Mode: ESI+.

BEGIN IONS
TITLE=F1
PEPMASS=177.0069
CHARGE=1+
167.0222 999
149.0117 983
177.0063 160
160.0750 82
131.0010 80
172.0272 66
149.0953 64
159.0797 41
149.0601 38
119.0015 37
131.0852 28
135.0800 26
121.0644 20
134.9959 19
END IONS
Likely metal adduct ion. tR 67 s.

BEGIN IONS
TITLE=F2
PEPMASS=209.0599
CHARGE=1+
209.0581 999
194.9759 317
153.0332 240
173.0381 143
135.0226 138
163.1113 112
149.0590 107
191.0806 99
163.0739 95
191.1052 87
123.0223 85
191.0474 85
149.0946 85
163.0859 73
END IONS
Precursor loses 2 H2O to 173.0381. No formula scored well. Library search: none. tR 49 s.

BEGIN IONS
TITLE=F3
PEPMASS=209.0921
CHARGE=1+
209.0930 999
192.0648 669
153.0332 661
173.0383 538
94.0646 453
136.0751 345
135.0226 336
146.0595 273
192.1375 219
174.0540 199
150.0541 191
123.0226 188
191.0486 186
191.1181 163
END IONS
Composition C10H13N2O3+; not identified further. tR 75 s.

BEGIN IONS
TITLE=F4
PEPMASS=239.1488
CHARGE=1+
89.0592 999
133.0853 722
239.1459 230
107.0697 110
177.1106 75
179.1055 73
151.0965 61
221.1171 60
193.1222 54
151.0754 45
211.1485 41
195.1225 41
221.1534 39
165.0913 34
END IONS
Likely pentaethylene glycol, OCCOCCOCCOCCOCCO or a close isomer (C10H22O6, [M+H]+). Class: Organooxygen compounds. tR 45 s.
Annotated peaks: 239.1459: precursor; 195.1225: C8H19O5+; 177.1106: C8H17O4+; 151.0965: C6H15O4+; 151.0754: C9H11O2+; 133.0853: C6H13O3+; 107.0697: C4H11O3+; 89.0592: C4H9O2+
Structure candidates for C10H22O6 [M+H]+, most likely first: pentaethylene glycol, OCCOCCOCCOCCOCCO: 49%; something else: 51%

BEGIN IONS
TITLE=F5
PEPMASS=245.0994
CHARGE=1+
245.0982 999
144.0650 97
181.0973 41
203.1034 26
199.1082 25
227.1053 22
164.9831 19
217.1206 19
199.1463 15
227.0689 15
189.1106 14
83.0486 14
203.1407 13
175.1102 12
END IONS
Best ion formula, uncertain: C9H18NaO6+. This spectrum alone may not be enough to confirm it. tR 76 s.

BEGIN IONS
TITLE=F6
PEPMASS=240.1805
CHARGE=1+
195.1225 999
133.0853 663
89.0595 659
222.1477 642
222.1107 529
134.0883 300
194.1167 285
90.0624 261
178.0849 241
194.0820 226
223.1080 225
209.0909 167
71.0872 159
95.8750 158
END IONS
Composition C10H26NO5+; not identified further. A better scan would help confirm this. tR 58 s.

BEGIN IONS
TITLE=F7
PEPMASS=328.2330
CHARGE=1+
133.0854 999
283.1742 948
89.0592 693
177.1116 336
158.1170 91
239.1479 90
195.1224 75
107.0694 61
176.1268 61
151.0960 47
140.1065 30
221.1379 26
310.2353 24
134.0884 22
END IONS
Ion C14H34NO7+, likely [M+NH4]+ of C14H30O7; structure open. Class: Organooxygen compounds. tR 41 s.
Annotated peaks: 283.1742: C12H27O7+; 239.1479: C10H23O6+; 195.1224: C8H19O5+; 177.1116: C8H17O4+; 176.1268: C8H18NO3+; 158.1170: C8H16NO2+; 151.0960: C6H15O4+; 133.0854: C6H13O3+; 107.0694: C4H11O3+; 89.0592: C4H9O2+
Structure candidates for C14H30O7 [M+NH4]+, most likely first: CCOCCOCCOCCOCCOCCOCCO: 37%; something else: 63%

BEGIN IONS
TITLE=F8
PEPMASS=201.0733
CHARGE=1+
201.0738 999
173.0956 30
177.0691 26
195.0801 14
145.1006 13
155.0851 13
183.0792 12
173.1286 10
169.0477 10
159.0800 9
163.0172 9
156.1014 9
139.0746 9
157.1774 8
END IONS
Precursor loses CH4O to 169.0477. Low-mass fragments fit 155.0851 C12H11+. No formula scored well. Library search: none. tR 65 s.

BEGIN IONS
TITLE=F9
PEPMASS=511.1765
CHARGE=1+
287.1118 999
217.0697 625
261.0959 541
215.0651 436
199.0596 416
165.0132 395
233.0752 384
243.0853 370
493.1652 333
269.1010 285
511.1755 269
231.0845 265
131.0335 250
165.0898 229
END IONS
Precursor loses H2O to 493.1652. Low-mass fragments fit 131.0335 C5H7O4+. No formula scored well. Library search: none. tR 74 s.

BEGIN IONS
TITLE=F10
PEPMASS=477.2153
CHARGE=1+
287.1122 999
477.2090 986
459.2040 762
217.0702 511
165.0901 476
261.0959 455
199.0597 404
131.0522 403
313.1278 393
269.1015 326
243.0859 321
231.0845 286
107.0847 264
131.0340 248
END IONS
Precursor loses H2O to 459.2040. Low-mass fragments fit 107.0847 C8H11+. Ranked ion formulas (unconfirmed): C22H37O9S+, score 0.16. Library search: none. tR 52 s.

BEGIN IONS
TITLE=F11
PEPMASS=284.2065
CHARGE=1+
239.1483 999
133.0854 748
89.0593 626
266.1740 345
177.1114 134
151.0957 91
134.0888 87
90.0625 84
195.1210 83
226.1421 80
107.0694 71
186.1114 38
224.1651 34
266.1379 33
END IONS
Tentatively 3,6,9,12,15-Pentaoxaheptadecan-1-ol, CCOCCOCCOCCOCCOCCO (C12H26O6, [M+NH4]+). tR 40 s.
Annotated peaks: 239.1483: C10H23O6+; 195.1210: C8H19O5+; 151.0957: C6H15O4+; 133.0854: C6H13O3+; 107.0694: C4H11O3+; 89.0593: C4H9O2+
Structure candidates for C12H26O6 [M+NH4]+, most likely first: 3,6,9,12,15-Pentaoxaheptadecan-1-ol, CCOCCOCCOCCOCCOCCO: 53%; something else: 47%

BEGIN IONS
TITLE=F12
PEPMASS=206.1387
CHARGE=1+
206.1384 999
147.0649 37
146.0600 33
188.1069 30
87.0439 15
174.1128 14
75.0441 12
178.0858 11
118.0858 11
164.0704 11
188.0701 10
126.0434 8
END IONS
Best ion formula, uncertain: C9H20NO4+. tR 56 s.

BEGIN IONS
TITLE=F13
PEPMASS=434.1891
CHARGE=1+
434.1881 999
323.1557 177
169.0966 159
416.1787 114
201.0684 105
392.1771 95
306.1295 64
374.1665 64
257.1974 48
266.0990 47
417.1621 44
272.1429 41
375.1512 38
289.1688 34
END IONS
Precursor loses NH3 to 417.1621, C2H2O to 392.1771, C2H4O2 to 374.1665. Ranked ion formulas (unconfirmed): C25H28N3O2S+, score 0.66; C19H29N3NaO7+, score 0.23. The first would be C25H27N3O2S as [M+H]+. Assuming C25H28N3O2S+: fragments: 417.1621 C25H25N2O2S+, 416.1787 C25H26N3OS+, 392.1771 C23H26N3OS+, 375.1512 C23H23N2OS+, 374.1665 C23H24N3S+, 323.1557 C20H23N2S+, 306.1295 C20H20NS+, 289.1688 C20H21N2+, 272.1429 C20H18N+, 266.0990 C17H16NS+, 169.0966 C8H13N2O2+. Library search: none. tR 60 s.

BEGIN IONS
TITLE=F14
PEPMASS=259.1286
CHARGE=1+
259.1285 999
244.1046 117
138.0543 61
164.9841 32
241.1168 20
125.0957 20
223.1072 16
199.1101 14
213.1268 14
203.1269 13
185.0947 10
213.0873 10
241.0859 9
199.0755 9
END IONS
Ion C11H19N2O5+, likely [M+H]+ of C11H18N2O5; structure open. Class: Carboxylic acids and derivatives. tR 39 s.
Annotated peaks: 259.1285: precursor; 244.1046: C10H16N2O5+•; 241.1168: C11H17N2O4+; 223.1072: C11H15N2O3+; 203.1269: C10H19O4+; 138.0543: C7H8NO2+; 125.0957: C8H13O+
Structure candidates for C11H18N2O5 [M+H]+, most likely first: aplysiapalythine C, CN=C1CC(O)(CO)CC(NCC(=O)O)=C1OC: 10%; something else: 90%

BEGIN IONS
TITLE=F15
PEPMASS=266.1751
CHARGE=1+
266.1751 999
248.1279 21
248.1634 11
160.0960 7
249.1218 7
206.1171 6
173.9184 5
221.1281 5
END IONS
Best ion formula, uncertain: C15H24NO3+. tR 42 s.

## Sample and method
Source given for the study: environmental samples
Acquired on: LTQ Orbitrap Elite
Preparation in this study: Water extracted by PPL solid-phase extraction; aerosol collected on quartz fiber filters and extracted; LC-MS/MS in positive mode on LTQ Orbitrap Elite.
This injection: method: LC-MS/MS positive mode, LTQ Orbitrap Elite; latitude and longitude as deposited: 32.58 N, 117.13 W; material: seawater or river water; setting: surf zone; site: Imperial Beach; extract: PPL solid-phase extraction
Data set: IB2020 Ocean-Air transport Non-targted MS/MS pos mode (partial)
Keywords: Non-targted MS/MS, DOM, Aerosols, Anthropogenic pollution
